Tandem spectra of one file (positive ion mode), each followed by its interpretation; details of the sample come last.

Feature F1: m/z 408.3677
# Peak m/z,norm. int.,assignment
89.0583,12,
133.0864,14,
133.1028,12,
195.1203,18,
196.2173,8,
353.3364,9,
391.3414,100,C22H47O5+ (loss of NH3)
392.3470,28,
393.3447,8,
408.3676,12,C22H50NO5+ precursor
Tentative composition C22H50NO5+. A better scan would help confirm this. Elutes at 7.6 min.
Structure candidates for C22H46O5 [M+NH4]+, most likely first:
0.24 2-[2-[2-(2-tetradecoxyethoxy)ethoxy]ethoxy]ethanol, CCCCCCCCCCCCCCOCCOCCOCCOCCO
0.76 not listed

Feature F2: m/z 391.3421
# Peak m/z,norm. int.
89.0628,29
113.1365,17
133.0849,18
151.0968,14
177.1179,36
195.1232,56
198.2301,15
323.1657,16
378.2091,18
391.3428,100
Tentative composition C22H47O5+. A better scan would help confirm this. Elutes at 7.7 min.

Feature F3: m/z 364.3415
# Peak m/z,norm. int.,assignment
85.1025,11,
89.0571,14,
107.0690,10,
133.0867,32,
136.0778,10,
151.0978,49,
152.0996,23,
275.0472,10,
327.2885,11,
347.3154,100,C20H43O4+ (loss of NH3)
Ion C20H46NO4+, likely [M+NH4]+ of C20H42O4; structure open. A better scan would help confirm this. Elutes at 7.7 min.
Structure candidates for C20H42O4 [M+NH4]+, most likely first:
0.35 2-[2-(2-tetradecoxyethoxy)ethoxy]ethanol, CCCCCCCCCCCCCCOCCOCCOCCO
0.65 not listed

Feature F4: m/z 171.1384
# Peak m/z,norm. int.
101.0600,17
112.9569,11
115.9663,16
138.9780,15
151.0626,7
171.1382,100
Ion C10H19O2+, likely [M+H]+ of C10H18O2; structure open. Elutes at 7.7 min.

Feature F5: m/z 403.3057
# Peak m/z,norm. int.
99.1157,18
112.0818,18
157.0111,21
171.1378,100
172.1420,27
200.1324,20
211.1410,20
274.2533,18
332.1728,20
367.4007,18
[M+H]+ of C22H42O6; a weak lead is Triethylene glycol bis(2-ethylhexanoate), CCCCC(CC)C(=O)OCCOCCOCCOC(=O)C(CC)CCCC or something close to it. Much of the strong signal is not assigned to this ion. Elutes at 7.7 min.

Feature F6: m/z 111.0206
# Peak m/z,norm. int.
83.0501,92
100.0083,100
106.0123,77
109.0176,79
Ion C2H8O3P+, likely [M+H]+ of C2H7O3P; structure open. Much of the strong signal is not assigned to this ion. Elutes at 7.7 min.

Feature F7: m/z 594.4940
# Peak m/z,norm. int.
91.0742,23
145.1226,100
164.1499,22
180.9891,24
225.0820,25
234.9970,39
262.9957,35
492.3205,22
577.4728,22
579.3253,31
Tentative composition C32H68NO8+. Much of the strong signal is not assigned to this ion. Elutes at 7.7 min.

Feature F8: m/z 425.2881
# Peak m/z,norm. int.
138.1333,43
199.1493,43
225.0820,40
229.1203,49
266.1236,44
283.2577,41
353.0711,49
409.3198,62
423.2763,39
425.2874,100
Tentative composition C22H42NaO6+. Another ion of the same compound would help confirm this. Much of the strong signal is not assigned to this ion. Elutes at 7.7 min.

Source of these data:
Species: Homo sapiens
MS platform: maXis
Extract: ethanol-water (1:1)
Method: C18 reverse phase, ESI positive, maXis
Material: skin swab
Clinical group: healthy
Study: Metabolites of psoriasis vs healthy skin Pilot study
MassIVE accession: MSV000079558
